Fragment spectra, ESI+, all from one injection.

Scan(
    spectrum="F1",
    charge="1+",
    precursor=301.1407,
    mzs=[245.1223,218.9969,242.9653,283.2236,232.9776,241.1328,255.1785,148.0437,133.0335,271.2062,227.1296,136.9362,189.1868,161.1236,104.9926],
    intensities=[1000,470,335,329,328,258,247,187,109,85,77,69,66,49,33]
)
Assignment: Best ion formula, uncertain: C16H22NaO4+. A better scan would help confirm this. Retention time: 2021 s.

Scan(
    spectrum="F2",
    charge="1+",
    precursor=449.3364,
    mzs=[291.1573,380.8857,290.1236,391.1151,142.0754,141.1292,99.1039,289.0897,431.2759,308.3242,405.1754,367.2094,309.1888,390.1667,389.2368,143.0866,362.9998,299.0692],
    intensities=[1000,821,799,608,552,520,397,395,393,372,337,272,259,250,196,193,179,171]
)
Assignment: Best ion formula, uncertain: C26H45N2O4+. Much of the strong signal is not assigned to this ion. Retention time: 2041 s.

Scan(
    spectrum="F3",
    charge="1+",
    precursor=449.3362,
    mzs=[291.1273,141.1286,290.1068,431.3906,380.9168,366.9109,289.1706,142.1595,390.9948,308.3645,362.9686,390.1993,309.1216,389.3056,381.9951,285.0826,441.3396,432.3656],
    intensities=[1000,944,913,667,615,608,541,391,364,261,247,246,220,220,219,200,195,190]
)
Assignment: Best ion formula, uncertain: C26H45N2O4+. A better scan would help confirm this. Much of the strong signal is not assigned to this ion. Retention time: 2016 s.

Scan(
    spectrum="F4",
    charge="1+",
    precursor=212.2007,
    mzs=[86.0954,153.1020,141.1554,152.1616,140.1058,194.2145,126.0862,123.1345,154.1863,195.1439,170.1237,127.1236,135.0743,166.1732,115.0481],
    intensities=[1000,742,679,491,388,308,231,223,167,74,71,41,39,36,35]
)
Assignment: Best ion formula, uncertain: C13H26NO+. A better scan would help confirm this. Much of the strong signal is not assigned to this ion. Retention time: 2037 s.

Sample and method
Species: Homo sapiens
MS platform: LTQ Orbitrap Velos
Study design: Lipidomics of human cell lines to see how Zika virus infection changes host lipids, especially sphingolipids. Huh7 cells were mock or Zika infected for 24 and 48 h, HEK293T cells expressed ZIKV NS4B versus empty vector, and Huh7 cells were treated with sphingolipid synthesis inhibitors versus vehicle.
Time: 24 h post infection
Treatment: Zika virus infection
Material: cultured cells (lipid extract)
Method: positive ion mode lipidomics, LC-MS/MS
Strain: Huh7 cell line
Study: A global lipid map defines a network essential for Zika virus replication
